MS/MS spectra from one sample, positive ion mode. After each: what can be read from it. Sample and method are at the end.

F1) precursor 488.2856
strong (>30%): 57.070 [C4H9+] 74.096 [C4H12N+] 89.060 [C4H9O2+] 97.065 [C6H9O+] 99.044 [C5H7O2+] 113.060 [C6H9O2+] 115.076 [C6H11O2+] 121.065 [C8H9O+] 123.081 130.159 [C8H20N+] 133.086 [C6H13O3+] 165.091 [C10H13O2+] 359.207 [C18H31O7+] 471.331
medium (5-30%): 95.086 [C7H11+] 99.081 [C6H11O+] 101.060 [C5H9O2+] 109.065 [C7H9O+] 111.044 [C6H7O2+] 111.081 [C7H11O+] 125.060 [C7H9O2+] 127.075 [C7H11O2+] 137.096 [C9H13O+] 169.086 [C9H13O3+] 177.113 [C8H17O4+] 209.117 [C12H17O3+] 233.190 [C16H25O+] 277.216 [C18H29O2+]
Ion formula probably C24H42NO9+. Confidence 0.84. Observed at 360 s.

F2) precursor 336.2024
strong (>30%): 55.055 [C4H7+] 57.034 [C3H5O+] 59.049 [C3H7O+] 71.049 [C4H7O+] 85.065 [C5H9O+] 97.065 [C6H9O+] 99.044 [C5H7O2+] 101.060 [C5H9O2+] 111.081 [C7H11O+] 113.060 [C6H9O2+] 115.076 [C6H11O2+] 171.057 336.199 [C15H30NO7+ precursor]
medium (5-30%): 67.054 [C5H7+] 69.033 [C4H5O+] 69.070 [C5H9+] 73.065 [C4H9O+] 81.070 [C6H9+] 83.049 [C5H7O+] 93.070 [C7H9+] 95.086 [C7H11+] 109.065 [C7H9O+] 111.044 [C6H7O2+] 123.081 125.060 [C7H9O2+] 141.091 [C8H13O2+] 217.063 259.074
Likely formula C15H26O7 ([M+NH4]+, ion C15H30NO7+). Confidence 0.78. Observed at 363 s.

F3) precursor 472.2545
strong (>30%): 74.096 [C4H12N+] 97.065 [C6H9O+] 99.044 [C5H7O2+] 113.060 [C6H9O2+] 123.081 130.159 [C8H20N+]
medium (5-30%): 93.070 [C7H9+] 95.049 [C6H7O+] 95.086 [C7H11+] 99.081 [C6H11O+] 101.060 [C5H9O2+] 107.086 [C8H11+] 109.065 [C7H9O+] 109.101 [C8H13+] 111.044 [C6H7O2+] 111.081 [C7H11O+] 115.076 [C6H11O2+] 121.101 [C9H13+] 125.060 [C7H9O2+] 125.096 [C8H13O+] 127.075 [C7H11O2+] 137.096 [C9H13O+] 139.075 [C8H11O2+] 141.091 [C8H13O2+] 153.091 [C9H13O2+] 157.086 [C8H13O3+] 169.086 [C9H13O3+] 179.107 [C11H15O2+]
Ion formula probably C23H38NO9+. Confidence 0.59. Observed at 364 s.

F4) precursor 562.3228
strong (>30%): 74.096 97.065 [C6H9O+] 99.044 [C5H7O2+] 113.060 [C6H9O2+] 115.076 [C6H11O2+] 123.081 130.159
medium (5-30%): 55.055 [C4H7+] 57.034 [C3H5O+] 59.049 [C3H7O+] 85.029 [C4H5O2+] 93.070 [C7H9+] 95.049 [C6H7O+] 95.086 [C7H11+] 99.081 [C6H11O+] 101.060 [C5H9O2+] 109.065 [C7H9O+] 109.101 [C8H13+] 111.044 [C6H7O2+] 111.081 [C7H11O+] 121.101 [C9H13+] 125.060 [C7H9O2+] 127.075 [C7H11O2+] 137.096 [C9H13O+] 139.075 [C8H11O2+] 141.091 [C8H13O2+] 157.086 [C8H13O3+] 169.086 [C9H13O3+]
Ion formula probably C27H48NO11+. Confidence 0.64. Observed at 370 s.

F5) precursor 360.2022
strong (>30%): 97.065 [C6H9O+] 99.044 [C5H7O2+] 109.065 [C7H9O+] 113.060 [C6H9O2+] 115.076 [C6H11O2+] 123.081
medium (5-30%): 55.055 [C4H7+] 57.034 [C3H5O+] 69.070 [C5H9+] 74.096 81.070 [C6H9+] 83.086 [C6H11+] 95.086 [C7H11+] 99.081 [C6H11O+] 101.060 [C5H9O2+] 107.086 [C8H11+] 109.101 [C8H13+] 111.044 [C6H7O2+] 111.081 [C7H11O+] 121.101 [C9H13+] 125.060 [C7H9O2+] 127.075 [C7H11O2+] 137.096 [C9H13O+] 141.091 [C8H13O2+] 157.086 [C8H13O3+] 165.091 [C10H13O2+] 169.086 [C9H13O3+] 309.170
Likely formula C17H26O7 ([M+NH4]+, ion C17H30NO7+). Confidence 0.78. Observed at 370 s.

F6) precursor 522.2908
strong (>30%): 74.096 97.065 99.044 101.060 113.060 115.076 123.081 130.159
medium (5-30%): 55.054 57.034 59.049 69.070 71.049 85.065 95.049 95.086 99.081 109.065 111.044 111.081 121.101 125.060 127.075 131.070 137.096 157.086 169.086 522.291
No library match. Formula candidates: C24H44NO11+ (100% of fragment height). Small ions: 130.159 C8H20N+, 121.101 C9H13+, 95.086 C7H11+, 74.096 C4H12N+, 69.070 C5H9+, 59.049 C3H7O+, 57.034 C3H5O+, 55.054 C4H7+. Observed at 372 s.

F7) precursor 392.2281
strong (>30%): 59.049 [C3H7O+] 71.049 [C4H7O+] 74.096 [C4H12N+] 97.065 [C6H9O+] 99.044 [C5H7O2+] 101.060 [C5H9O2+] 111.081 [C7H11O+] 113.060 [C6H9O2+] 131.070 [C6H11O3+]
medium (5-30%): 55.055 [C4H7+] 57.034 [C3H5O+] 67.054 [C5H7+] 69.034 [C4H5O+] 69.070 [C5H9+] 85.065 [C5H9O+] 87.044 [C4H7O2+] 93.070 [C7H9+] 95.049 [C6H7O+] 95.086 [C7H11+] 99.081 [C6H11O+] 107.086 [C8H11+] 109.065 [C7H9O+] 115.076 [C6H11O2+] 123.081 127.075 [C7H11O2+] 141.091 [C8H13O2+] 169.086 [C9H13O3+] 392.228 [C18H34NO8+ precursor]
Ion formula probably C18H34NO8+. Confidence 0.61. Observed at 376 s.

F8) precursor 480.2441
strong (>30%): 74.096 97.065 [C6H9O+] 99.044 [C5H7O2+] 101.060 [C5H9O2+] 115.076 [C6H11O2+]
medium (5-30%): 55.054 [C4H7+] 57.034 [C3H5O+] 59.049 [C3H7O+] 69.070 [C5H9+] 71.049 [C4H7O+] 73.065 [C4H9O+] 85.065 [C5H9O+] 95.086 [C7H11+] 109.065 [C7H9O+] 111.081 [C7H11O+] 113.060 [C6H9O2+] 121.101 [C9H13+] 123.081 125.060 [C7H9O2+] 127.075 [C7H11O2+] 130.159 139.112 [C9H15O+] 141.091 [C8H13O2+] 157.086 [C8H13O3+] 169.086 [C9H13O3+] 202.144 [C10H20NO3+] 245.162 480.243 [C21H38NO11+ precursor]
Ion formula probably C21H38NO11+. Confidence 0.83. Observed at 380 s.

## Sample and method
Species named by the depositors: Cyanobacteria
Mass spectrometer: Q Exactive
Preparation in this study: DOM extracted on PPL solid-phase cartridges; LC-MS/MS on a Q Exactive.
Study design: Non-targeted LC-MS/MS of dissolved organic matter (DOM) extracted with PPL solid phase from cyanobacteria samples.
Material: dissolved organic matter PPL extract
Extract: PPL solid phase extraction
Data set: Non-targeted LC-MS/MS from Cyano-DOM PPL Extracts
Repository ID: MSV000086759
